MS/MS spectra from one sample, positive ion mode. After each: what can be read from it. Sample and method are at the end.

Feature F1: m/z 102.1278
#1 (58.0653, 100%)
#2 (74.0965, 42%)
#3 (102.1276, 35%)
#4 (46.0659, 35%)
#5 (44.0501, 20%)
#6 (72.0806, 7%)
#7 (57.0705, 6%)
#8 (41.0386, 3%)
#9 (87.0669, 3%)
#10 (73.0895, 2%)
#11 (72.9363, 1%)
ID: [M+H]+ of C6H15N, probably Triethylamine, CCN(CC)CC. Class: Organonitrogen compounds.
Peak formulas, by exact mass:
44.0501 = C2H6N+ loss of C4H10
46.0659 = C2H8N+ loss of C4H8
57.0705 = C4H9+ loss of C2H7N
58.0653 = C3H8N+ loss of C3H8
72.0806 = C4H10N+ loss of C2H6
74.0965 = C4H12N+ loss of C2H4
102.1276 = C6H16N+ (precursor)
Structure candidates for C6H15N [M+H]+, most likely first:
Triethylamine, CCN(CC)CC (80%)
none of these (20%)

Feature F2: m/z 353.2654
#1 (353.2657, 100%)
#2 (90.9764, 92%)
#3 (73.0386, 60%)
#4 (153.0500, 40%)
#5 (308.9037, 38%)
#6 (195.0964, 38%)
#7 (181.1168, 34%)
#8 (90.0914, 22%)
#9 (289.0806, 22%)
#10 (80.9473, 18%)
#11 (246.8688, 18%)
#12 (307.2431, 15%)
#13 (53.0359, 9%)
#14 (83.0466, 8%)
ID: By mass alone: 90.0914 C4H12NO+. No confident formula. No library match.

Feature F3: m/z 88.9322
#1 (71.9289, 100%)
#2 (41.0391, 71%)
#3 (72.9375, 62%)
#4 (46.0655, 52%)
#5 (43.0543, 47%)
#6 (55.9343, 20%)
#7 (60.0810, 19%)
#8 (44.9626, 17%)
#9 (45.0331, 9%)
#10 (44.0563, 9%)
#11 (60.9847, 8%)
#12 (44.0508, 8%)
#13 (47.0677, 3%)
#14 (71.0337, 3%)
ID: Likely iron adduct ion: FeHO2+.

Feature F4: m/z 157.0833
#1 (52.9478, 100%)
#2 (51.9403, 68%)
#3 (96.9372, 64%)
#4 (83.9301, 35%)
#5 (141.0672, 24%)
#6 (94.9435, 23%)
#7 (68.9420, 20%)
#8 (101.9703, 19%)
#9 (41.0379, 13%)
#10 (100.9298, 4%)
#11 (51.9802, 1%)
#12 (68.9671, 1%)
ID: Reads as inorganic or metal-containing ion.

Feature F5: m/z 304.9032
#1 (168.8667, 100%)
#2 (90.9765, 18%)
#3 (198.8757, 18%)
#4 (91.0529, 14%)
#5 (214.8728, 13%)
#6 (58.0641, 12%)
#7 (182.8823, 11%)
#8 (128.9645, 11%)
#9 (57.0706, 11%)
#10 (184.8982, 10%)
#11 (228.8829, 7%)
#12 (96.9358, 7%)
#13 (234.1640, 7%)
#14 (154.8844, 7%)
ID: Reads as inorganic or metal-containing ion.

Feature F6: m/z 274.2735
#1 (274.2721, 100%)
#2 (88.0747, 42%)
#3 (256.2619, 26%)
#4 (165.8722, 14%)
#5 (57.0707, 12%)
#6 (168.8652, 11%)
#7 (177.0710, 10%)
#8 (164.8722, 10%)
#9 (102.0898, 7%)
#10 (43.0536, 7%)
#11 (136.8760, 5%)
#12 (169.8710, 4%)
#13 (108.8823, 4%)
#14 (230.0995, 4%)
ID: Composition C16H36NO2+; not identified further.
Peak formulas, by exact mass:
43.0536 = C3H7+
57.0707 = C4H9+
88.0747 = C4H10NO+ loss of C12H26O
256.2619 = C16H34NO+ loss of H2O
274.2721 = C16H36NO2+ (precursor)
Structure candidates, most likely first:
Palmitic acid, CCCCCCCCCCCCCCCC(=O)O as [M+NH4]+ (29%)
Lauryldiethanolamine, CCCCCCCCCCCCN(CCO)CCO as [M+H]+ (23%)
none of these (48%)

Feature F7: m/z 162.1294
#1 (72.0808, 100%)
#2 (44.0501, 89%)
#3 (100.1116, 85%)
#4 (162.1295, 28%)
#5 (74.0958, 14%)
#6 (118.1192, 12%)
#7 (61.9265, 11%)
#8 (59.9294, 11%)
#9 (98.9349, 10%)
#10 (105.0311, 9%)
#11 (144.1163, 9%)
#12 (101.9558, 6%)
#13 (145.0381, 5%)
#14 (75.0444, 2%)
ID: By mass alone: 100.1116 C6H14N+, 74.0958 C4H12N+, 72.0808 C4H10N+. No confident formula. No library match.

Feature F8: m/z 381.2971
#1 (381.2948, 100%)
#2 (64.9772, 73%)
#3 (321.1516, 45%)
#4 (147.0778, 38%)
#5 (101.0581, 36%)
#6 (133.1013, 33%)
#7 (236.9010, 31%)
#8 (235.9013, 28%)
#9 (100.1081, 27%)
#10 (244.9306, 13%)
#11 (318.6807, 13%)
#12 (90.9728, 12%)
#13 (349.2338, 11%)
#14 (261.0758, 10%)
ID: By mass alone: 133.1013 C10H13+. No confident formula. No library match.

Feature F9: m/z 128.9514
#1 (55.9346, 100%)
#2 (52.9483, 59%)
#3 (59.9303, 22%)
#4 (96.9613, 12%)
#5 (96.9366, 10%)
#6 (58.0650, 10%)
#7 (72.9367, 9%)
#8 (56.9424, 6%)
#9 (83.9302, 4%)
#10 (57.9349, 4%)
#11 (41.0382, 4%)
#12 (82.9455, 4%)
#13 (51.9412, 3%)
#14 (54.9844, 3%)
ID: Reads as inorganic or metal-containing ion.

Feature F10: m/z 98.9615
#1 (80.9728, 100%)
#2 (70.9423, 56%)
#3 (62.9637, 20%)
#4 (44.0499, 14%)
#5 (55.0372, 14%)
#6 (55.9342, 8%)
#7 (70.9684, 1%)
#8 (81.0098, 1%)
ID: Reads as inorganic or metal-containing ion.

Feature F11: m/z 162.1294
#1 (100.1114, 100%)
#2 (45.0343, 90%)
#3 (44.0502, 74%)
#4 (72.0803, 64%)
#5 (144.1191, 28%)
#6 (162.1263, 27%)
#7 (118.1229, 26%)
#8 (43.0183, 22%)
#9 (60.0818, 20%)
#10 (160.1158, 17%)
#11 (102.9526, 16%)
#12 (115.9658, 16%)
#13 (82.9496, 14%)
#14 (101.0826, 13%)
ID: Neutral losses: H2O to 144.1191. By mass alone: 100.1114 C6H14N+, 72.0803 C4H10N+. No confident formula. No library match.

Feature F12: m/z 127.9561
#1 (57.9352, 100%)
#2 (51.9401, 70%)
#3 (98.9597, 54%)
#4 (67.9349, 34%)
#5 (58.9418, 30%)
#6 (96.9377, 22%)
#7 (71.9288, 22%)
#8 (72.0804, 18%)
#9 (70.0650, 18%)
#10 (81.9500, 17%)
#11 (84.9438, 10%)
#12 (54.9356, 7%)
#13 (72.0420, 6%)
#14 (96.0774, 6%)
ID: Reads as inorganic or metal-containing ion.

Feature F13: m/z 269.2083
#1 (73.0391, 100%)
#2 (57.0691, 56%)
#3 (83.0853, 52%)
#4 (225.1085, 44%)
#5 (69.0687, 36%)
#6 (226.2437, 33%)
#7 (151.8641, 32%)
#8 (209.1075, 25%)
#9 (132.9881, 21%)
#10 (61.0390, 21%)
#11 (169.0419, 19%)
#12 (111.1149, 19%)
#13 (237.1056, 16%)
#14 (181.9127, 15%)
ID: Ion formula probably C14H30NaO3+. Much of the strong signal is not assigned to this ion.

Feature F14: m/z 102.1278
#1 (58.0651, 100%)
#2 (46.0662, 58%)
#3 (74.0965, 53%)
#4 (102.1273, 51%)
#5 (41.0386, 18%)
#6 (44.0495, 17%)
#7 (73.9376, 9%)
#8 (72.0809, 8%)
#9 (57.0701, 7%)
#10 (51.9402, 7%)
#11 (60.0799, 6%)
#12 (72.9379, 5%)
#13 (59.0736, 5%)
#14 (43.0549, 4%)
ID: [M+H]+ of C6H15N, probably Triethylamine, CCN(CC)CC.
Peak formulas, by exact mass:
41.0386 = C3H5+ loss of C3H11N
43.0549 = C3H7+ loss of C3H9N
44.0495 = C2H6N+ loss of C4H10
57.0701 = C4H9+ loss of C2H7N
58.0651 = C3H8N+ loss of C3H8
60.0799 = C3H10N+ loss of C3H6
72.0809 = C4H10N+ loss of C2H6
74.0965 = C4H12N+ loss of C2H4
102.1273 = C6H16N+ (precursor)
Structure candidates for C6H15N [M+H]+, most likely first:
Triethylamine, CCN(CC)CC (80%)
none of these (20%)

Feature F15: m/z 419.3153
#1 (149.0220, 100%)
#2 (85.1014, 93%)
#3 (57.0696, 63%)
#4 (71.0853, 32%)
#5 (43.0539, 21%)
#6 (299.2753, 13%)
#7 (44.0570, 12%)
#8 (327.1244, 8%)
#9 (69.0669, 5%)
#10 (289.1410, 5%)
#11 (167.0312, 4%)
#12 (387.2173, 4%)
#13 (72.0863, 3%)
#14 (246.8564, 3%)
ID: Ion formula probably C26H43O4+. The call may need more than this one scan.
Peak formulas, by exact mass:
43.0539 = C3H7+
57.0696 = C4H9+
71.0853 = C5H11+
85.1014 = C6H13+
149.0220 = C8H5O3+

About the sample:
Species: Homo sapiens
Acquired on: 6545 Q-TOF LC/MS
Data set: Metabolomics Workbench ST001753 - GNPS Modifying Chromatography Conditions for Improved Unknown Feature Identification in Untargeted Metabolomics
